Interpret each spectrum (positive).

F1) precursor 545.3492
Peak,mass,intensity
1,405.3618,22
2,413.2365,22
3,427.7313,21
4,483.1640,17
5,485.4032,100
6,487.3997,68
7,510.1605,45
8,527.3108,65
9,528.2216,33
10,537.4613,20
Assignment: Ion formula probably C31H50N2O4P+. This ion alone may not settle the call. Some main peaks are unassigned, so the spectrum may be mixed. Retention 550 s.

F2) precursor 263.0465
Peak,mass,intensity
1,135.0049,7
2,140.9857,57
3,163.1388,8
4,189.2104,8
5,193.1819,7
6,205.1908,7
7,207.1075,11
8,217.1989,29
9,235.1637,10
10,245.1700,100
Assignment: Ion formula probably C15H12KO2+. This ion alone may not settle the call. Some main peaks are unassigned, so the spectrum may be mixed. Retention 556 s.

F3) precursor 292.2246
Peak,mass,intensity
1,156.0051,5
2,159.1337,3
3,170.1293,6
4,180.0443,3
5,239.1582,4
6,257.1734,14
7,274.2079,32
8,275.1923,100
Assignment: Ion formula C16H31NNaO2+; adduct and structure open. This ion alone may not settle the call. Some main peaks are unassigned, so the spectrum may be mixed. Retention 558 s.

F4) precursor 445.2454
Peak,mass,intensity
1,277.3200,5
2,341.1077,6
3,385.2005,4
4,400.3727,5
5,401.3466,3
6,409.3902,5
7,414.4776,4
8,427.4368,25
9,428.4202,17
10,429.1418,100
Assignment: Reads as siloxane background ion. This scan alone may not settle the call. Retention 561 s.

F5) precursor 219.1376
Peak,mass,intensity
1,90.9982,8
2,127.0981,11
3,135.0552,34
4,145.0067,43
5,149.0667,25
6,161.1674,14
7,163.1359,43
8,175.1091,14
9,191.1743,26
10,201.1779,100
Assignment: Ion formula C14H19O2+; adduct and structure open. This scan alone may not settle the call. Some main peaks are unassigned, so the spectrum may be mixed. Retention 562 s.

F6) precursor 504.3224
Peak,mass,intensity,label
1,319.1085,6,C17H20O4P+
2,375.1714,100,C21H28O4P+
3,431.2336,68,C25H36O4P+ (C4H11N lost)
4,487.2968,18,C29H44O4P+ (NH3 lost)
Assignment: Ion formula probably C29H47NO4P+. Retention 574 s.
Structure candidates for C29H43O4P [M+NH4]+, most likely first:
CC(C)(C)c1cc2c(c(C(C)(C)C)c1)OP(=O)(O)Oc1c(cc(C(C)(C)C)cc1C(C)(C)C)C2 (47%)
not listed (53%)

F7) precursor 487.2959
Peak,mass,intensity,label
1,319.1089,18,C17H20O4P+
2,375.1716,100,C21H28O4P+
3,431.2338,14,C25H36O4P+ (C4H8 lost)
Assignment: [M+H]+ of C29H43O4P; best candidate, uncertain: CC(C)(C)c1cc2c(c(C(C)(C)C)c1)OP(=O)(O)Oc1c(cc(C(C)(C)C)cc1C(C)(C)C)C2. Retention 575 s.
Structure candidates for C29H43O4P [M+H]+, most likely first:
CC(C)(C)c1cc2c(c(C(C)(C)C)c1)OP(=O)(O)Oc1c(cc(C(C)(C)C)cc1C(C)(C)C)C2 (54%)
CC(C)(C)c1ccc2c(C(C)(C)C)c1Cc1c(C(C)(C)C)ccc(c1C(C)(C)C)OP(=O)(O)O2 (4%)
COP1(=O)Oc2c(cc(C(C)(C)C)cc2C(C)(C)C)-c2cc(C(C)(C)C)cc(C(C)(C)C)c2O1 (4%)
CC(C)(C)c1cc2c(c(C(C)(C)C)c1)Cc1c(cc(C(C)(C)C)cc1C(C)(C)C)OP(=O)(O)O2 (4%)
not listed (34%)

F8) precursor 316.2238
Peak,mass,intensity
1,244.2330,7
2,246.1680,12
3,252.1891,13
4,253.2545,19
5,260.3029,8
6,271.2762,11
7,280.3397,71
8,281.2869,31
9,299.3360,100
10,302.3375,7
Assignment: Ion formula C18H31NNaO2+; adduct and structure open. This ion alone may not settle the call. Some main peaks are unassigned, so the spectrum may be mixed. Retention 577 s.

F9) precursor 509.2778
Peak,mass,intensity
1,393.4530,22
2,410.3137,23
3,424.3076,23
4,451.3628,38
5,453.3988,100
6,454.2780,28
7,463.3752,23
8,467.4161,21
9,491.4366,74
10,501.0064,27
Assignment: Ion formula C29H43NaO4P+; adduct and structure open. This ion alone may not settle the call. Some main peaks are unassigned, so the spectrum may be mixed. Retention 581 s.

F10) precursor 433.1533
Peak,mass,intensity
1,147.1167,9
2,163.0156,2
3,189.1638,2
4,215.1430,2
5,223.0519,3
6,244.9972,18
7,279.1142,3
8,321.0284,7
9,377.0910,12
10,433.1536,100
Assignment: Tentative formulas, best first: C19H31O7P2+ 0.41; C24H27NaO4P+ 0.09. Mass differences fit C4H8 to 377.0910. Small ions: 147.1167 C11H15+. Retention 582 s.

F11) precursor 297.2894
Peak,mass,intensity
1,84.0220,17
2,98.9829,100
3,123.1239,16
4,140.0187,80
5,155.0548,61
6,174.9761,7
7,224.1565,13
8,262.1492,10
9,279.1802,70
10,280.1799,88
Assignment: Ion formula C18H37N2O+; adduct and structure open. This scan alone may not settle the call. Some main peaks are unassigned, so the spectrum may be mixed. Retention 584 s.

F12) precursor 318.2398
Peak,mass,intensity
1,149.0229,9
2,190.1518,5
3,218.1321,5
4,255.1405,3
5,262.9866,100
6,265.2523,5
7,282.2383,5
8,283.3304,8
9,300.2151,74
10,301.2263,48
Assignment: Ion formula probably C18H33NNaO2+. This ion alone may not settle the call. Some main peaks are unassigned, so the spectrum may be mixed. Retention 595 s.

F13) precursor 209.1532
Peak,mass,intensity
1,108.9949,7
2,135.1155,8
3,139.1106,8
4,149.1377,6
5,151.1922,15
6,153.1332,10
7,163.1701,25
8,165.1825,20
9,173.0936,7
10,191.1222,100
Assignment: Ion formula probably C13H21O2+. This scan alone may not settle the call. Some main peaks are unassigned, so the spectrum may be mixed. Retention 601 s.

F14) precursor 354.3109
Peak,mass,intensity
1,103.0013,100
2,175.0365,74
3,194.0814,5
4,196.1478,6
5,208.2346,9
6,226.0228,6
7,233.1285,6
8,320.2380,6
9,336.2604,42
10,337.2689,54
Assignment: Reads as siloxane background ion. This scan alone may not settle the call. Retention 605 s.

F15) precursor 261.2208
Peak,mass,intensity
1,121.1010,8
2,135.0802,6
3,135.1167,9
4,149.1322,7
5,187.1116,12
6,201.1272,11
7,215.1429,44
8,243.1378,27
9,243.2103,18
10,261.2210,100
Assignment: Ion formula C18H29O+; adduct and structure open. Retention 605 s.

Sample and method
Species: Homo sapiens
MS platform: LTQ Orbitrap Velos
Study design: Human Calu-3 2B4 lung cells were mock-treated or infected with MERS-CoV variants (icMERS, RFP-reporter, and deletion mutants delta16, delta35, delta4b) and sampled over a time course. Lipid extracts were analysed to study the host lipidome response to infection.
Time: 7 hours
Method: lipidomics, positive mode
Treatment: MERS-CoV delta16 mutant infection
Material: Calu-3 2B4 cells
Study: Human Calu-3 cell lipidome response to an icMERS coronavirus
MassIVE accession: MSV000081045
